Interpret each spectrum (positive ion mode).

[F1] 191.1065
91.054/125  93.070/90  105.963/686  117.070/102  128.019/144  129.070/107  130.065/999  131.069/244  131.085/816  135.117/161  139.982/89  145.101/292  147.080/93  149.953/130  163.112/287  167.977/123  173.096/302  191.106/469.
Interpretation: Ion formula C12H15O2+; adduct and structure open. Another ion of the same compound would help confirm this. Elutes at 4.2 min.

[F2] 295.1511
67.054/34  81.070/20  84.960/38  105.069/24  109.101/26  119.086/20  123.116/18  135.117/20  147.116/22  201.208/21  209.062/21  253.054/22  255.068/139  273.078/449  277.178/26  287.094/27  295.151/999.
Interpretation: Best ion formula, uncertain: C14H24NaO5+. Another ion of the same compound would help confirm this. Elutes at 4.2 min.

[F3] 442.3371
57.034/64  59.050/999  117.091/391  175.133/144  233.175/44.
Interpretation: Likely PPG (7), CC(O)COC(C)COC(C)COC(C)COC(C)COC(C)COC(C)CO (C21H44O8, [M+NH4]+). Class: Organooxygen compounds. Estimated probability 0.86. Elutes at 4.2 min.
Peak assignments: 233.175 C12H25O4+ | 175.133 C9H19O3+ | 117.091 C6H13O2+ | 59.050 C3H7O+ | 57.034 C3H5O+
Chance of each structure for C21H44O8 [M+NH4]+: 86% PPG (7), CC(O)COC(C)COC(C)COC(C)COC(C)COC(C)COC(C)CO | 3% CC(O)COCC(C)OCC(C)OCC(C)OCC(C)OCC(C)OCC(C)O | 11% other

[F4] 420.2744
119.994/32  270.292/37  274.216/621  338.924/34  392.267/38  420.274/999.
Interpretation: Best ion formula, uncertain: C24H38NO5+. Estimated probability 0.72. Elutes at 4.2 min.
Peak assignments: 420.274 precursor | 274.216 C18H28NO+ (C6H10O4 lost)

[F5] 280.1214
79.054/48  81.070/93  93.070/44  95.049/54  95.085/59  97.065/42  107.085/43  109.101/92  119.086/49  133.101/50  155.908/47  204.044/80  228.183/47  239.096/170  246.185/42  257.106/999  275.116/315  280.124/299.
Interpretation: Low-mass fragments fit 109.101 C8H13+, 95.085 C7H11+, 95.049 C6H7O+, 81.070 C6H9+. Elutes at 4.3 min.

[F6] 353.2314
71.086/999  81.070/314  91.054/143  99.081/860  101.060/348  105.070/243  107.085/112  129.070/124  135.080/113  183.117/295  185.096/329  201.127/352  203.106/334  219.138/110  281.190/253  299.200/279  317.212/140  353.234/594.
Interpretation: Likely formula C20H32O5 ([M+H]+, ion C20H33O5+). Estimated probability 0.81. Elutes at 4.3 min.
Peak assignments: 353.234 precursor | 317.212 C20H29O3+ (2 H2O lost) | 299.200 C20H27O2+ (3 H2O lost) | 281.190 C20H25O+ (H8O4 lost) | 219.138 C14H19O2+ (C6H14O3 lost) | 185.096 C13H13O+ (C7H20O4 lost) | 183.117 C14H15+ (C6H18O5 lost) | 135.080 C9H11O+ | 129.070 C10H9+ | 107.085 C8H11+ | 105.070 C8H9+ | 101.060 C5H9O2+ | 99.081 C6H11O+ | 91.054 C7H7+ | 81.070 C6H9+ | 71.086 C5H11+
Chance of each structure for C20H32O5 [M+H]+: 30% 13,14-dihydro-15-keto Prostaglandin E2, CCCCCC(=O)CCC1C(O)CC(=O)C1CC=CCCCC(=O)O | 70% other

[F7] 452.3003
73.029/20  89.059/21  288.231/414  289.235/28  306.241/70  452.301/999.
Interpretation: Best ion formula, uncertain: C25H42NO6+. A better scan would help confirm this. Estimated probability 0.82. Elutes at 4.3 min.
Peak assignments: 452.301 precursor | 306.241 C19H32NO2+ (C6H10O4 lost) | 288.231 C19H30NO+ (C6H12O5 lost) | 73.029 C3H5O2+

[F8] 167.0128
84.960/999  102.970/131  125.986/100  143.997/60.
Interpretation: Reads as inorganic or metal-containing ion. Estimated probability 0.80. Elutes at 4.3 min.

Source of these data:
Species: Mus musculus
Acquired on: Q Exactive
Study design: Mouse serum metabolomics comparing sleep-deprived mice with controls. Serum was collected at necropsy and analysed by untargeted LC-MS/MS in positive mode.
Treatment: sleep deprivation
Method: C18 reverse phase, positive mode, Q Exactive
Material: serum
Strain: C57BL/6N
Extract: methanol-water (4:1)
Project: ONR Primary - plasma
Tags: sleep, GNPS, plasma, metabolomics
Accession: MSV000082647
